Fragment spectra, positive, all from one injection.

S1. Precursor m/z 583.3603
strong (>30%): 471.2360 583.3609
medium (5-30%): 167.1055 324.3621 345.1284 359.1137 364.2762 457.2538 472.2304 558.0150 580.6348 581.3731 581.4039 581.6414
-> Best ion formula, uncertain: C33H52NaO7+. This scan alone may not settle the call. tR 525 s.

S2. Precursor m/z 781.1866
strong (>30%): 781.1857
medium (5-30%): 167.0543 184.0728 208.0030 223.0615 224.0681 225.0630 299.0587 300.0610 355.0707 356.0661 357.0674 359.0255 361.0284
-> Likely siloxane background ion. This scan alone may not settle the call. tR 529 s.

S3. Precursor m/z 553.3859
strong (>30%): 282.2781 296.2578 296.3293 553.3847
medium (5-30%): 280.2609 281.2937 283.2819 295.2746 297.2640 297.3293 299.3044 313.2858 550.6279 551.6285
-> Best ion formula, uncertain: C33H54NaO5+. This ion alone may not settle the call. Much of the strong signal is not assigned to this ion. tR 530 s.

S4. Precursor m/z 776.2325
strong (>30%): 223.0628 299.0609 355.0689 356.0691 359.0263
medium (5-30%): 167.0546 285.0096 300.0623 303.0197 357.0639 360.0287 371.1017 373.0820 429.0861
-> Likely siloxane background ion. tR 537 s.

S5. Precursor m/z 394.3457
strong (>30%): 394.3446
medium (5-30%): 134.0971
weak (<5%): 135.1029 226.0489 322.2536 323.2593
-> By mass alone: 134.0971 C9H12N+. Formula candidates: C28H44N+ 0.48. tR 542 s.

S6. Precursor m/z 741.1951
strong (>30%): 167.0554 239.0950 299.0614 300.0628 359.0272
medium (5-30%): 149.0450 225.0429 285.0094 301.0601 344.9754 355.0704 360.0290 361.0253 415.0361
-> Likely siloxane background ion. tR 543 s.

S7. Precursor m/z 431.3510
strong (>30%): 151.0759 [C9H11O2+] 167.0703 [C9H11O3+]
medium (5-30%): 152.0765 161.0618 165.0547 [C9H9O3+] 165.0910 [C10H13O2+] 177.0909 [C11H13O2+] 179.0707 [C10H11O3+] 179.1083 193.0859 [C11H13O3+] 203.1081 [C13H15O2+] 205.1209 207.1053 429.3183
-> Best ion formula, uncertain: C28H47O3+. tR 549 s.
Possible structures for C28H46O3 [M+H]+ (probability): CC1=C(C)C2=C(CCC(C)(CCCC(C)CCCC(C)CCCC(C)C)O2)C(=O)C1=O, p=11%; CC(=CCC1=C(O)C(C)=C(C)C(=O)C1=O)CCCC(C)CCCC(C)CCCC(C)C, p=6%; Cc1c(O)cc2c(c1C)OC(C)(CCCC(C)CCCC(C)CCCC(C)C)CC2=O, p=5%; Cc1c(O)cc2c(c1C=O)OC(C)(CCCC(C)CCCC(C)CCCC(C)C)CC2, p=3%; other, p=75%

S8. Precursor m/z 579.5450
strong (>30%): 281.2957 [C18H37N2+] 282.2784 [C18H36NO+] 296.2585 [C18H34NO2+] 299.3039 300.3261 [C19H42NO+] 309.3266 [C20H41N2+] 310.3101 [C20H40NO+] 324.2894 [C20H38NO2+] 327.3386 [C20H43N2O+]
medium (5-30%): 280.2610 308.2964 [C20H38NO+] 311.3143 313.2795 325.3002
-> Ion C36H71N2O3+, likely [M+H]+ of C36H70N2O3; structure open. tR 556 s.
Possible structures for C36H70N2O3 [M+H]+ (probability): CCCCCCCCCCCCCCCC(=O)NCCN(C(C)=O)C(=O)CCCCCCCCCCCCCCC (in silico), p=13%; CCCCCCCCCCCCCCCC(=O)N(CCNC(C)=O)C(=O)CCCCCCCCCCCCCCC (in silico), p=3%; other, p=84%

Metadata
Mass spectrometer: maXis
Run details: method: C18 reverse phase, ESI positive, maXis Q-TOF; run type: blank
Dataset: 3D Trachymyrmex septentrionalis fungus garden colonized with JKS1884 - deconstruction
